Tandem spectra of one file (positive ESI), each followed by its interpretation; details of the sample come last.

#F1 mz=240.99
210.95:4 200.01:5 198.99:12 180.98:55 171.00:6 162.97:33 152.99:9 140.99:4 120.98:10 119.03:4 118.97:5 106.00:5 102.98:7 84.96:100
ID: Likely inorganic or metal-containing ion. (p = 0.80). RT 1.9 min.

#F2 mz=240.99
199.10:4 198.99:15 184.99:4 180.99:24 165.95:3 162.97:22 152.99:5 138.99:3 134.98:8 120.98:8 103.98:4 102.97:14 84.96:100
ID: Likely inorganic or metal-containing ion. (p = 0.80). RT 1.9 min.

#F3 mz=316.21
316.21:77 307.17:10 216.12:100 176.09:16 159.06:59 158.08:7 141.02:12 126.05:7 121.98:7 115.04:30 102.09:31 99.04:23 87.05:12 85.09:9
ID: [M+H]+ of C16H29NO5; best candidate, uncertain: COC(=O)CCC(=O)OCCN1C(C)(C)CC(O)CC1(C)C. (p = 0.60). RT 1.9 min.
Chance of each structure for C16H29NO5 [M+H]+: 60% COC(=O)CCC(=O)OCCN1C(C)(C)CC(O)CC1(C)C; 6% C=C(CC(=O)OC)OOCCN1C(C)(C)CC(O)CC1(C)C; 3% COC(=O)CCC(=O)OCCN1C(C)(C)CCC(O)C1(C)C; 31% something else

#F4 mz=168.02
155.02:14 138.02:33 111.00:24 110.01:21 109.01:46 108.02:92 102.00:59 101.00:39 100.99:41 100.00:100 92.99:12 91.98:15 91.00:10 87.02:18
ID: Probably not a sample metabolite as such: magnesium adduct ion, MgC5H8N2OS+. (p = 0.67). RT 2.0 min.

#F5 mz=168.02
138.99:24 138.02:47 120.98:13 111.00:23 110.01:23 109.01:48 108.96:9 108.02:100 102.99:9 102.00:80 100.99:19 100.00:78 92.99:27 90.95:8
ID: Probably not a sample metabolite as such: magnesium adduct ion, MgC5H8N2OS+. (p = 0.67). RT 2.0 min.

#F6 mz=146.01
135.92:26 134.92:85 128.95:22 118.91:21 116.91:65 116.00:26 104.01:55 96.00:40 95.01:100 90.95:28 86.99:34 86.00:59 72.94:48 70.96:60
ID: Likely inorganic or metal-containing ion. A better scan would help confirm this. (p = 0.72). RT 2.0 min.

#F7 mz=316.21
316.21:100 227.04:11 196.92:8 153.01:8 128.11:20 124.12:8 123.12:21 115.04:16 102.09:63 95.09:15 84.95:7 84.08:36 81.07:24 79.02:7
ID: Tentative composition C16H30NO5+. A better scan would help confirm this. RT 2.0 min.

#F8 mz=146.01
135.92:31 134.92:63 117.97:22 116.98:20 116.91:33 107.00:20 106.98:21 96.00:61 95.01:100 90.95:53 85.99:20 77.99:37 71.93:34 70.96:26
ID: Likely inorganic or metal-containing ion. A better scan would help confirm this. (p = 0.52). RT 2.0 min.

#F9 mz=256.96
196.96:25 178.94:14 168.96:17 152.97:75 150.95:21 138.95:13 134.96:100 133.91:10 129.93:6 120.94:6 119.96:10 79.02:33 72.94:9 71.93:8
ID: Likely inorganic or metal-containing ion. (p = 0.80). RT 2.0 min.

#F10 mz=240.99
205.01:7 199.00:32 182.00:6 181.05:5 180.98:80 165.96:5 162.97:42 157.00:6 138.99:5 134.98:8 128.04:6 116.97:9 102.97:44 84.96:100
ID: Likely inorganic or metal-containing ion. (p = 0.80). RT 2.1 min.

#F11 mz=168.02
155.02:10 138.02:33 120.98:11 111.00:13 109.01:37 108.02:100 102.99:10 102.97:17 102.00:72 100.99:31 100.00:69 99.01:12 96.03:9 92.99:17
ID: Probably not a sample metabolite as such: magnesium adduct ion, MgC5H8N2OS+. (p = 0.67). RT 2.1 min.

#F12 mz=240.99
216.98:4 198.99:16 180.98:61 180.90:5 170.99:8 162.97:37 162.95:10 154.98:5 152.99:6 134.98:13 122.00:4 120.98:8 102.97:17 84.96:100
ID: Likely inorganic or metal-containing ion. (p = 0.80). RT 2.2 min.

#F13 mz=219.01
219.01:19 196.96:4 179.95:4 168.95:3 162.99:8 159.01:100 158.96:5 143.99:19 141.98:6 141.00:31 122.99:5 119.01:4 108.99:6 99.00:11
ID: Likely inorganic or metal-containing ion. A better scan would help confirm this. (p = 0.67). RT 2.2 min.

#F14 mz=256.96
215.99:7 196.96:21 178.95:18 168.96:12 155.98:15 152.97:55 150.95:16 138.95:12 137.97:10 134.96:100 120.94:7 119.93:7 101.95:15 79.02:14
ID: Likely inorganic or metal-containing ion. A better scan would help confirm this. (p = 0.72). RT 2.2 min.

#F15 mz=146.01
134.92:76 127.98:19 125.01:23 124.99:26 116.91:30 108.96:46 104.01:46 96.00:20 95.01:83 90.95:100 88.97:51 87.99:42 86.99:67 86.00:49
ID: Likely inorganic or metal-containing ion. (p = 0.80). RT 2.3 min.

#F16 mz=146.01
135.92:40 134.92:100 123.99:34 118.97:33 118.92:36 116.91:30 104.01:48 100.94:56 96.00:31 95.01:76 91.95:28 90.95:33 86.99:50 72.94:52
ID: Likely inorganic or metal-containing ion. A better scan would help confirm this. (p = 0.78). RT 2.3 min.

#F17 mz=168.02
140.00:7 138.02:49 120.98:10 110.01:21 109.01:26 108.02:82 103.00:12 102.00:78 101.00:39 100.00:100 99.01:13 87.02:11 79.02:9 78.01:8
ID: Probably not a sample metabolite as such: magnesium adduct ion, MgC5H8N2OS+. (p = 0.67). RT 2.4 min.

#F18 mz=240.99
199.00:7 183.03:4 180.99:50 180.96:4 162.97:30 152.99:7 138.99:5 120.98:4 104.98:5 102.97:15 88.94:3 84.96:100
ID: Likely inorganic or metal-containing ion. (p = 0.80). RT 2.4 min.

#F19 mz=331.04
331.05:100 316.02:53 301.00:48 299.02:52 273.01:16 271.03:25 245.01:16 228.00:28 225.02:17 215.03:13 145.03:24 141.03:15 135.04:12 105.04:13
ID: Tentative composition C16H11O8+. (p = 0.84). RT 2.5 min.
Chance of each structure for C16H10O8 [M+H]+: 35% COc1c(O)cc2c(=O)oc3c(OC)c(O)cc4c(=O)oc1c2c34; 65% something else

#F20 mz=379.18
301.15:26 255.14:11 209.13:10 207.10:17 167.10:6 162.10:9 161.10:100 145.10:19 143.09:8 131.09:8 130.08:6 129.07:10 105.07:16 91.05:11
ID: [M+H]+ of C20H26O7, probably Cnicin, C=C(C(=O)OC1CC(C)=CCCC(CO)=CC2OC(=O)C(=C)C21)C(O)CO. A better scan would help confirm this. (p = 0.72). RT 2.5 min.
Chance of each structure for C20H26O7 [M+H]+: 72% Cnicin, C=C(C(=O)OC1CC(C)=CCCC(CO)=CC2OC(=O)C(=C)C21)C(O)CO; 4% C=C(C(=O)OC1CC(C)=CCCC(CO)=CC2C(=O)OC(=C)C12)C(O)CO; 24% something else

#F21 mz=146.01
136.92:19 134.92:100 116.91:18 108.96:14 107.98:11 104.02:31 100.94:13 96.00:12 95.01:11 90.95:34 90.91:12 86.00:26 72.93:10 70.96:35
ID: Likely inorganic or metal-containing ion. A better scan would help confirm this. (p = 0.71). RT 2.5 min.

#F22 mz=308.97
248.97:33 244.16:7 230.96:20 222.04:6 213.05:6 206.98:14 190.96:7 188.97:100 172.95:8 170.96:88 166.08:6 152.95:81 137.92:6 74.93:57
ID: Likely inorganic or metal-containing ion. (p = 0.80). RT 2.9 min.

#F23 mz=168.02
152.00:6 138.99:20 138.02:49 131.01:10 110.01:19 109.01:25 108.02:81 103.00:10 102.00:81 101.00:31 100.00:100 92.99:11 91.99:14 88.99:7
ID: Probably not a sample metabolite as such: magnesium adduct ion, MgC5H8N2OS+. (p = 0.67). RT 3.0 min.

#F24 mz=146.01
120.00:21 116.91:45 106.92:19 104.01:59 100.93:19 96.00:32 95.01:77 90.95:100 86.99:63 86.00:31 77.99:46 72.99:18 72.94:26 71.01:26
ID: Likely inorganic or metal-containing ion. A better scan would help confirm this. (p = 0.62). RT 3.0 min.

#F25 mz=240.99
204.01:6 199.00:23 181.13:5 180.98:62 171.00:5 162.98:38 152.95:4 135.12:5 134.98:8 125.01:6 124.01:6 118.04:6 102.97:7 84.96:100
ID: Likely inorganic or metal-containing ion. (p = 0.80). RT 3.2 min.

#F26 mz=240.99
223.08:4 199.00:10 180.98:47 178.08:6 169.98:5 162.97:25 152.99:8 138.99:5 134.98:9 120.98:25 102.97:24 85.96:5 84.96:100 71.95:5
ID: Likely inorganic or metal-containing ion. (p = 0.80). RT 3.2 min.

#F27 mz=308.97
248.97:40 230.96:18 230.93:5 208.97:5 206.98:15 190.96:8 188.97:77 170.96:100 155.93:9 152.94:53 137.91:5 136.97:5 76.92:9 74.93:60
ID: Likely inorganic or metal-containing ion. (p = 0.80). RT 3.2 min.

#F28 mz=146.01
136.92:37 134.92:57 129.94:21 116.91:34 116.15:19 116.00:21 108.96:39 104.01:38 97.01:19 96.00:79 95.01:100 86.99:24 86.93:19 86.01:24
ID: Likely inorganic or metal-containing ion. A better scan would help confirm this. (p = 0.76). RT 3.3 min.

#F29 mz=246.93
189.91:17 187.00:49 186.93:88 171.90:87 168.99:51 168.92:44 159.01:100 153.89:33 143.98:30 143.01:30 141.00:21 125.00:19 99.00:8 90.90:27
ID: Likely inorganic or metal-containing ion. A better scan would help confirm this. (p = 0.76). RT 3.5 min.

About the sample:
Mass spectrometer: Maxis II HD Bruker q-TOF
Preparation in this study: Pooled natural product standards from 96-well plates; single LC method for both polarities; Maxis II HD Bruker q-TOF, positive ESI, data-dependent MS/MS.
Run type: standard
Dataset: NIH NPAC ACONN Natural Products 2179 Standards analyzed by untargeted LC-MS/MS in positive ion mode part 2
